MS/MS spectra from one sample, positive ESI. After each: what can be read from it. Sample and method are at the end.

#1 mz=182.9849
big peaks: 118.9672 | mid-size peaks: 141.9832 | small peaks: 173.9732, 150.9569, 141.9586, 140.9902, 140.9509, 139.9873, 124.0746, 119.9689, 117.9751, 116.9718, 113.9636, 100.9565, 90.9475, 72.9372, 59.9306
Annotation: Reads as inorganic or metal-containing ion. Eluted at 448 s.

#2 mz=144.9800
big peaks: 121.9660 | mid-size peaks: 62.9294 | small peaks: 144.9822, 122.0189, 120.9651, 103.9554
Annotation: Reads as inorganic or metal-containing ion. This scan alone may not settle the call. Eluted at 453 s.

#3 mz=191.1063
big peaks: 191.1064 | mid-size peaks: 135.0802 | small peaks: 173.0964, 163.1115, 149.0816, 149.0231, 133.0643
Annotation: C12H15O2+; most likely C12H14O2 as [M+H]+. No structure assigned. Eluted at 455 s.
Peak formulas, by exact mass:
  133.0643 = C9H9O+ (loss of C3H6O)
  135.0802 = C9H11O+ (loss of C3H4O)
  163.1115 = C11H15O+ (loss of CO)
  173.0964 = C12H13O+ (loss of H2O)
  191.1064 = C12H15O2+ (precursor)

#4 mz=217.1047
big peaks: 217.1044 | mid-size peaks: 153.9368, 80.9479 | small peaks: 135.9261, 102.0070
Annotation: Reads as inorganic or metal-containing ion. This scan alone may not settle the call. Eluted at 457 s.

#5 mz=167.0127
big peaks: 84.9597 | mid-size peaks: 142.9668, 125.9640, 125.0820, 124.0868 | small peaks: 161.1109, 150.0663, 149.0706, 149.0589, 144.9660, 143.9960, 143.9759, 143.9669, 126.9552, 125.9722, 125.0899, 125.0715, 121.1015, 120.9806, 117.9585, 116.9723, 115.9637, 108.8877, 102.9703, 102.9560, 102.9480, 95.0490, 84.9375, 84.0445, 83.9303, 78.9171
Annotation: Reads as inorganic or metal-containing ion. This scan alone may not settle the call. Eluted at 463 s.

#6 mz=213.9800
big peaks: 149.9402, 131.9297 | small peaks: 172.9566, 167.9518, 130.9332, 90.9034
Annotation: Reads as inorganic or metal-containing ion. Eluted at 465 s.

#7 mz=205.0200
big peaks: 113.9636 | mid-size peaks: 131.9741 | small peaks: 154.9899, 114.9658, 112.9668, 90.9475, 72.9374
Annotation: Reads as inorganic or metal-containing ion. Eluted at 465 s.

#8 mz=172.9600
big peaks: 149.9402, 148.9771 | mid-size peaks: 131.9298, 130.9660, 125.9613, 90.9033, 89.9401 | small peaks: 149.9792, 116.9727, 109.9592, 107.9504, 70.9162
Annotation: Reads as inorganic or metal-containing ion. Eluted at 466 s.

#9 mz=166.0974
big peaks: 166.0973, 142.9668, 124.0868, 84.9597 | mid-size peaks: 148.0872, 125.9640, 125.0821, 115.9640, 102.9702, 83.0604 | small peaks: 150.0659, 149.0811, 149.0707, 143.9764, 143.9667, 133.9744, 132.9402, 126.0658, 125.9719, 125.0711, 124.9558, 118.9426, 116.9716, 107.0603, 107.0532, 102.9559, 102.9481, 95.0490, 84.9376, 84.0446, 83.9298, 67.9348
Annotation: C8H12N3O+; most likely C8H11N3O as [M+H]+. No structure assigned. Much of the strong signal is not assigned to this ion. Eluted at 466 s.

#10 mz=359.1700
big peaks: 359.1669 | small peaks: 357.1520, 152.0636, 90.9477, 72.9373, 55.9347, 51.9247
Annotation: Reads as iron adduct ion (FeC17H35O2S+). This scan alone may not settle the call. Eluted at 467 s.

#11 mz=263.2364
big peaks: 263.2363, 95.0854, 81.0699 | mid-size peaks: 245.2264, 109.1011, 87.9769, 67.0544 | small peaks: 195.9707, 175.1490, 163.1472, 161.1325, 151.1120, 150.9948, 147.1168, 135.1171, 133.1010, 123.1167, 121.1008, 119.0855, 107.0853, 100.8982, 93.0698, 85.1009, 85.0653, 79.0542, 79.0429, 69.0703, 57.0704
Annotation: Composition C18H31O+; not identified further. Class: Fatty Acyls. Eluted at 470 s.
Peak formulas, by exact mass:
  57.0704 = C4H9+
  67.0544 = C5H7+ (loss of C13H24O)
  69.0703 = C5H9+ (loss of C13H22O)
  79.0542 = C6H7+ (loss of C12H24O)
  81.0699 = C6H9+ (loss of C12H22O)
  85.0653 = C5H9O+ (loss of C13H22)
  85.1009 = C6H13+ (loss of C12H18O)
  93.0698 = C7H9+ (loss of C11H22O)
  95.0854 = C7H11+ (loss of C11H20O)
  107.0853 = C8H11+ (loss of C10H20O)
  109.1011 = C8H13+ (loss of C10H18O)
  119.0855 = C9H11+ (loss of C9H20O)
  121.1008 = C9H13+ (loss of C9H18O)
  123.1167 = C9H15+ (loss of C9H16O)
  133.1010 = C10H13+ (loss of C8H18O)
  135.1171 = C10H15+ (loss of C8H16O)
  147.1168 = C11H15+ (loss of C7H16O)
  151.1120 = C10H15O+ (loss of C8H16)
  161.1325 = C12H17+ (loss of C6H14O)
  163.1472 = C12H19+ (loss of C6H12O)
  245.2264 = C18H29+ (loss of H2O)
  263.2363 = C18H31O+ (precursor)

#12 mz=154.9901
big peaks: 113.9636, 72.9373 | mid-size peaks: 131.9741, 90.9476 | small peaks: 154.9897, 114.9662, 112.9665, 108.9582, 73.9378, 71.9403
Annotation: Reads as inorganic or metal-containing ion. Eluted at 471 s.

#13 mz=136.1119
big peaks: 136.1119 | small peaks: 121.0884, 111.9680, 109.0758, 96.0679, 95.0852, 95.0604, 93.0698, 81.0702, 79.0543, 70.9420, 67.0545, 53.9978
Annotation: Composition C9H14N+; not identified further. Eluted at 473 s.

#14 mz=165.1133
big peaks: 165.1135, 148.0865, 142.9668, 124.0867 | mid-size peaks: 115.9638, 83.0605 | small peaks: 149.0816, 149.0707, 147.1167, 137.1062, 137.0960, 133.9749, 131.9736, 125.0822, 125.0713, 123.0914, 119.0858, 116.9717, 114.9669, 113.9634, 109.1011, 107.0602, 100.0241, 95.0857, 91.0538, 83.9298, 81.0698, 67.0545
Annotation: Tentative composition C8H13N4+. Eluted at 474 s.
Peak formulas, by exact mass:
  67.0545 = C5H7+ (loss of C3H6N4)
  81.0698 = C6H9+ (loss of C2H4N4)
  83.0605 = C4H7N2+ (loss of C4H6N2)
  107.0602 = C6H7N2+ (loss of C2H6N2)
  123.0914 = C7H11N2+ (loss of CH2N2)
  124.0867 = C6H10N3+ (loss of C2H3N)
  125.0822 = C5H9N4+ (loss of C3H4)
  148.0865 = C8H10N3+ (loss of NH3)
  149.0816 = C7H9N4+ (loss of CH4)
  165.1135 = C8H13N4+ (precursor)

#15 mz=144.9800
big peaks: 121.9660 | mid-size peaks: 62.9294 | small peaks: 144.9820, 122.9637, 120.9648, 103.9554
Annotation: Reads as inorganic or metal-containing ion. This scan alone may not settle the call. Eluted at 474 s.

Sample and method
Organism: Rattus norvegicus
MS platform: Q Exactive
Run details: extract: 50% MeOH; material: cecum; method: C18 reverse phase, positive mode, Q Exactive; setting: site MI
Data set: CMI - SEED - Cecum Metabolomics
